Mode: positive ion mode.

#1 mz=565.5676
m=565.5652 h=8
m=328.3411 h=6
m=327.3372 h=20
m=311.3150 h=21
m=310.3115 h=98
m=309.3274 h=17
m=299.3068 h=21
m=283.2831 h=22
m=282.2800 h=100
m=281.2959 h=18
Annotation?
Likely N-[2-(hexadecanoylamino)ethyl]octadecanamide, CCCCCCCCCCCCCCCCCC(=O)NCCNC(=O)CCCCCCCCCCCCCCC or a close isomer (C36H72N2O2, [M+H]+). Class: Fatty Acyls. Eluted at 9.7 min.
Chance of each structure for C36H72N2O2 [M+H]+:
- 0.73 N-[2-(hexadecanoylamino)ethyl]octadecanamide, CCCCCCCCCCCCCCCCCC(=O)NCCNC(=O)CCCCCCCCCCCCCCC
- 0.27 none of these
Annotated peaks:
- m/z 281.2959 C18H37N2+
- m/z 282.2800 C18H36NO+
- m/z 299.3068 C18H39N2O+
- m/z 309.3274 C20H41N2+
- m/z 310.3115 C20H40NO+
- m/z 327.3372 C20H43N2O+
- m/z 565.5652 precursor

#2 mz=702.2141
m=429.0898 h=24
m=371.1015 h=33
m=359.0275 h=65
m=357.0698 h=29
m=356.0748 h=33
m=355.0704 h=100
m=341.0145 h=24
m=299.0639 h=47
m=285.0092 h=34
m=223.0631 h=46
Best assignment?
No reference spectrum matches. Formula: undetermined. Eluted at 9.5 min.

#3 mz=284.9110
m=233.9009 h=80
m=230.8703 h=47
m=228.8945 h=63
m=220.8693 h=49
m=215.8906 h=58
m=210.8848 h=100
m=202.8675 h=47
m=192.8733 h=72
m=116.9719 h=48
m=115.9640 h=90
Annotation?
Reads as inorganic or metal-containing ion. Eluted at 10.7 min.

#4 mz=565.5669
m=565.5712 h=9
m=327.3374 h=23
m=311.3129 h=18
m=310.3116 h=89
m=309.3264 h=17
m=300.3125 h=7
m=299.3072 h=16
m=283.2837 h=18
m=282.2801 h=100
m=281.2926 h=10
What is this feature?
Likely N-[2-(hexadecanoylamino)ethyl]octadecanamide, CCCCCCCCCCCCCCCCCC(=O)NCCNC(=O)CCCCCCCCCCCCCCC or a close isomer (C36H72N2O2, [M+H]+). Class: Fatty Acyls. Eluted at 9.7 min.
Chance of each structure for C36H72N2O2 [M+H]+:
- 0.73 N-[2-(hexadecanoylamino)ethyl]octadecanamide, CCCCCCCCCCCCCCCCCC(=O)NCCNC(=O)CCCCCCCCCCCCCCC
- 0.27 none of these
Annotated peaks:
- m/z 282.2801 C18H36NO+
- m/z 299.3072 C18H39N2O+
- m/z 309.3264 C20H41N2+
- m/z 310.3116 C20H40NO+
- m/z 327.3374 C20H43N2O+
- m/z 565.5712 precursor

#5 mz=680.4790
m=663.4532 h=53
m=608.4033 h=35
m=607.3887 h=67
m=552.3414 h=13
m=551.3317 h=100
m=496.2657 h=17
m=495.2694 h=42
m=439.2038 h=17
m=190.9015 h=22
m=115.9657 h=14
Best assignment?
Ion formula C42H67NO4P+; adduct and structure open. Eluted at 11.3 min.

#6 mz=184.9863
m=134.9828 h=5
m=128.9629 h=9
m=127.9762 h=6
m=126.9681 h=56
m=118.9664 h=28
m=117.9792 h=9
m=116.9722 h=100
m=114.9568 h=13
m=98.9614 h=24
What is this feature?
Reads as inorganic or metal-containing ion. Eluted at 11.1 min.

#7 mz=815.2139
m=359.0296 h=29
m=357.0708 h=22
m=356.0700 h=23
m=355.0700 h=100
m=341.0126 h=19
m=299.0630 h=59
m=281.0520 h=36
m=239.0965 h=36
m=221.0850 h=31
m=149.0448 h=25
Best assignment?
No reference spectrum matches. Formula: undetermined. By mass alone: 149.0448 C5H9O5+. Eluted at 10.4 min.

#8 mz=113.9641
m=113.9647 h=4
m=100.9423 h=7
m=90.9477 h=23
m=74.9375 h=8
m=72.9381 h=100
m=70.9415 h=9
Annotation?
Reads as inorganic or metal-containing ion. Eluted at 12.3 min.

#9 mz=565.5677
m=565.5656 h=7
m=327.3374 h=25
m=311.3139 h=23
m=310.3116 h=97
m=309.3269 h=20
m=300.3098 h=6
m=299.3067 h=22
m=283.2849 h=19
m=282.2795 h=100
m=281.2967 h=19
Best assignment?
Likely N-[2-(hexadecanoylamino)ethyl]octadecanamide, CCCCCCCCCCCCCCCCCC(=O)NCCNC(=O)CCCCCCCCCCCCCCC or a close isomer (C36H72N2O2, [M+H]+). Eluted at 9.7 min.
Chance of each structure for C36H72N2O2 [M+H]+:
- 0.73 N-[2-(hexadecanoylamino)ethyl]octadecanamide, CCCCCCCCCCCCCCCCCC(=O)NCCNC(=O)CCCCCCCCCCCCCCC
- 0.27 none of these
Annotated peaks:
- m/z 281.2967 C18H37N2+
- m/z 282.2795 C18H36NO+
- m/z 299.3067 C18H39N2O+
- m/z 309.3269 C20H41N2+
- m/z 310.3116 C20H40NO+
- m/z 327.3374 C20H43N2O+
- m/z 565.5656 precursor

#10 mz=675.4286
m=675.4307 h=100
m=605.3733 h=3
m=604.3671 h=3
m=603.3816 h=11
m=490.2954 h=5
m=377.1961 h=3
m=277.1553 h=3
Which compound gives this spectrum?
Ion formula C34H60N4NaO8+; adduct and structure open. This scan alone may not settle the call. Eluted at 7.8 min.

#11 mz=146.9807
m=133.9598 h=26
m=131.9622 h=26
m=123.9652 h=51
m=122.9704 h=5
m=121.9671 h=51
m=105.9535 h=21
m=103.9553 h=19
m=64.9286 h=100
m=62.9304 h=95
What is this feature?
Reads as inorganic or metal-containing ion. Eluted at 11.9 min.

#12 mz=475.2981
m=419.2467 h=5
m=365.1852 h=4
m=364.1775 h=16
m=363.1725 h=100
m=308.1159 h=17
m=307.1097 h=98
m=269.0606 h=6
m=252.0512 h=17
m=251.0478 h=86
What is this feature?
C28H44O4P+; most likely C28H43O4P as [M+H]+. No structure assigned. Class: Organic phosphoric acids and derivatives. Eluted at 8.2 min.
Chance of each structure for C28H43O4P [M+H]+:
- 0.30 bis(2,4-ditert-butylphenyl) hydrogen phosphate, CC(C)(C)c1ccc(OP(=O)(O)Oc2ccc(C(C)(C)C)cc2C(C)(C)C)c(C(C)(C)C)c1
- 0.07 bis(2,6-ditert-butylphenyl) hydrogen phosphate, CC(C)(C)c1cccc(C(C)(C)C)c1OP(=O)(O)Oc1c(C(C)(C)C)cccc1C(C)(C)C
- 0.04 CC(C)(C)CC(C)(C)c1ccc(OP(=O)(O)Oc2ccc(C(C)(C)CC(C)(C)C)cc2)cc1
- 0.03 bis(3,5-ditert-butylphenyl) hydrogen phosphate, CC(C)(C)c1cc(OP(=O)(O)Oc2cc(C(C)(C)C)cc(C(C)(C)C)c2)cc(C(C)(C)C)c1
- 0.56 none of these
Annotated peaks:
- m/z 251.0478 C12H12O4P+
- m/z 307.1097 C16H20O4P+
- m/z 363.1725 C20H28O4P+

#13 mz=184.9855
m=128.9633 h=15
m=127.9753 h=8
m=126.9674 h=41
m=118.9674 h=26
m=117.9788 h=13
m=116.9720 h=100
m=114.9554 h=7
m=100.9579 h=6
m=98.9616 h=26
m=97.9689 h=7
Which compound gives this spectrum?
Reads as inorganic or metal-containing ion. Eluted at 12.2 min.

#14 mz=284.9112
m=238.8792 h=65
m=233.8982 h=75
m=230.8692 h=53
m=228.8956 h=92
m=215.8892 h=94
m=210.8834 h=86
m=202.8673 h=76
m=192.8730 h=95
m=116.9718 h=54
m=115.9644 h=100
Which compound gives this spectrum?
Reads as inorganic or metal-containing ion. Eluted at 11.3 min.

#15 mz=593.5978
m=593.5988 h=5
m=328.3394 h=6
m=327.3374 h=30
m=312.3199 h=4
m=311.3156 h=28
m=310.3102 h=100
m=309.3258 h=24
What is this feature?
Likely CCCCCCCCCCCCCCCCCC(=O)NCCNC(=O)CCCCCCCCCCCCCCCCC or a close isomer (C38H76N2O2, [M+H]+). Class: Fatty Acyls. Eluted at 11.9 min.
Chance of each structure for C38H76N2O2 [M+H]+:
- 0.75 CCCCCCCCCCCCCCCCCC(=O)NCCNC(=O)CCCCCCCCCCCCCCCCC
- 0.25 none of these
Annotated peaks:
- m/z 310.3102 C20H40NO+
- m/z 327.3374 C20H43N2O+
- m/z 593.5988 precursor

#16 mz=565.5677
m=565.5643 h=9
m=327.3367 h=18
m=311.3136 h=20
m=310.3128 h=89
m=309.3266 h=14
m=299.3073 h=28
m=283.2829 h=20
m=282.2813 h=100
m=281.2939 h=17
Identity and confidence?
Best ion formula, uncertain: C36H73N2O2+. The call may need more than this one scan. Eluted at 10.3 min.

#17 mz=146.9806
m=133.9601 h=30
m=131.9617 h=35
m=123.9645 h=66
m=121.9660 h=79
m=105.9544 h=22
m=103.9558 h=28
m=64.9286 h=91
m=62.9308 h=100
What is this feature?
Reads as inorganic or metal-containing ion. Eluted at 12.1 min.

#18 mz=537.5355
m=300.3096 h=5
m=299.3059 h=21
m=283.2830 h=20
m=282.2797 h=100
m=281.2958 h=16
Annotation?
[M+H]+ of C34H68N2O2; a weak lead is N-[2-(hexadecanoylamino)ethyl]hexadecanamide, CCCCCCCCCCCCCCCC(=O)NCCNC(=O)CCCCCCCCCCCCCCC or something close to it. Eluted at 11.4 min.
Chance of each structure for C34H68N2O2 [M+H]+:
- 0.68 N-[2-(hexadecanoylamino)ethyl]hexadecanamide, CCCCCCCCCCCCCCCC(=O)NCCNC(=O)CCCCCCCCCCCCCCC
- 0.32 none of these
Annotated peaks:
- m/z 281.2958 C18H37N2+
- m/z 282.2797 C18H36NO+
- m/z 299.3059 C18H39N2O+

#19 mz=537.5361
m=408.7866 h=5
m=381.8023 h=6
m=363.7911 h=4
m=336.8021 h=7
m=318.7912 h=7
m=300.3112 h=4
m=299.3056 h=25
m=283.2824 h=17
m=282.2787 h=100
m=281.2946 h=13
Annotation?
Ion formula C34H69N2O2+; adduct and structure open. Eluted at 11.4 min.

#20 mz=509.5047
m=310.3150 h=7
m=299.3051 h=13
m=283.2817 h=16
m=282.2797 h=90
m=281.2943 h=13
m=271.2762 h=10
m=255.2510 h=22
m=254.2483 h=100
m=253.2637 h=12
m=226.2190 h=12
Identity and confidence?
Likely N-[2-(tetradecanoylamino)ethyl]hexadecanamide, CCCCCCCCCCCCCCCC(=O)NCCNC(=O)CCCCCCCCCCCCC or a close isomer (C32H64N2O2, [M+H]+). This scan alone may not settle the call. Eluted at 10.6 min.
Chance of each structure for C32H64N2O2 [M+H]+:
- 0.71 N-[2-(tetradecanoylamino)ethyl]hexadecanamide, CCCCCCCCCCCCCCCC(=O)NCCNC(=O)CCCCCCCCCCCCC
- 0.29 none of these
Annotated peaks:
- m/z 253.2637 C16H33N2+
- m/z 254.2483 C16H32NO+
- m/z 282.2797 C18H36NO+

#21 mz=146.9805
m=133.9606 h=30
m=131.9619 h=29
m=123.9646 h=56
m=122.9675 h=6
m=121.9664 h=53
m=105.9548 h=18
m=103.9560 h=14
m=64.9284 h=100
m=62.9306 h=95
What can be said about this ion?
Reads as inorganic or metal-containing ion. Eluted at 12.0 min.

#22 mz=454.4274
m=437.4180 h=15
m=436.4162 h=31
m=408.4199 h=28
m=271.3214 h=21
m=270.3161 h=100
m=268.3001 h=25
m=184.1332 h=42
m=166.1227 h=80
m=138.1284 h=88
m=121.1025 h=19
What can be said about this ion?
[M+H]+ of C28H55NO3; a weak lead is 10-(octadecylamino)-10-oxodecanoic acid, CCCCCCCCCCCCCCCCCCNC(=O)CCCCCCCCC(=O)O or something close to it. Class: Fatty Acyls. Eluted at 9.2 min.
Chance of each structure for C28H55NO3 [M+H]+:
- 0.69 10-(octadecylamino)-10-oxodecanoic acid, CCCCCCCCCCCCCCCCCCNC(=O)CCCCCCCCC(=O)O
- 0.31 none of these
Annotated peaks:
- m/z 121.1025 C9H13+
- m/z 138.1284 C9H16N+
- m/z 166.1227 C10H16NO+
- m/z 184.1332 C10H18NO2+
- m/z 268.3001 C18H38N+
- m/z 270.3161 C18H40N+
- m/z 408.4199 C27H54NO+ loss of CH2O2
- m/z 436.4162 C28H54NO2+ loss of H2O

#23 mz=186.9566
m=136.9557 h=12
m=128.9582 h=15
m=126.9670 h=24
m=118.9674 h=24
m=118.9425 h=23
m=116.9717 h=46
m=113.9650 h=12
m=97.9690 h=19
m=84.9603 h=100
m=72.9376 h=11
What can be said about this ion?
Reads as inorganic or metal-containing ion. Eluted at 12.4 min.

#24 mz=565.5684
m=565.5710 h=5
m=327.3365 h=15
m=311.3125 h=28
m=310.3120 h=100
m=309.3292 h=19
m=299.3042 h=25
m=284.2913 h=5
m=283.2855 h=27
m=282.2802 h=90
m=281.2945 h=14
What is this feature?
Best ion formula, uncertain: C36H73N2O2+. The call may need more than this one scan. Eluted at 9.6 min.
Chance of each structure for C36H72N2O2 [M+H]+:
- 0.11 N-[2-(hexadecanoylamino)ethyl]octadecanamide, CCCCCCCCCCCCCCCCCC(=O)NCCNC(=O)CCCCCCCCCCCCCCC
- 0.05 CCCCCCCCCCCCCCCC(=O)NCCN(CC)C(=O)CCCCCCCCCCCCCCC (in silico)
- 0.84 none of these
Annotated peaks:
- m/z 282.2802 C18H36NO+
- m/z 310.3120 C20H40NO+
- m/z 565.5710 precursor

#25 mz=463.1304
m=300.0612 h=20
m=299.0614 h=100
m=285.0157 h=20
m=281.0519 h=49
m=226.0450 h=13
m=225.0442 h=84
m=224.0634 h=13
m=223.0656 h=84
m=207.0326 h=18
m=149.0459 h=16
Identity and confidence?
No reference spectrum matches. Formula: undetermined. By mass alone: 149.0459 C6H5N4O+. Eluted at 7.8 min.

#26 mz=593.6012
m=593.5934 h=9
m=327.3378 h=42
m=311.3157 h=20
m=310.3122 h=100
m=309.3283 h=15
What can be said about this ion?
Ion formula C38H77N2O2+; adduct and structure open. Eluted at 11.8 min.

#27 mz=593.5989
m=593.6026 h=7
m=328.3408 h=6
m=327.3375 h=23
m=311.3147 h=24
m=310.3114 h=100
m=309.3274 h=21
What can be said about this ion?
Likely CCCCCCCCCCCCCCCCCC(=O)NCCNC(=O)CCCCCCCCCCCCCCCCC or a close isomer (C38H76N2O2, [M+H]+). Class: Fatty Acyls. Eluted at 11.8 min.
Chance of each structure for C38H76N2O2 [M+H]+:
- 0.75 CCCCCCCCCCCCCCCCCC(=O)NCCNC(=O)CCCCCCCCCCCCCCCCC
- 0.25 none of these
Annotated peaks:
- m/z 309.3274 C20H41N2+
- m/z 310.3114 C20H40NO+
- m/z 327.3375 C20H43N2O+
- m/z 593.6026 precursor

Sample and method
Sample origin: Acinonyx jubatus
Acquired on: maXis
Time: day 6 of diet change
Health: healthy
Material: feces
Data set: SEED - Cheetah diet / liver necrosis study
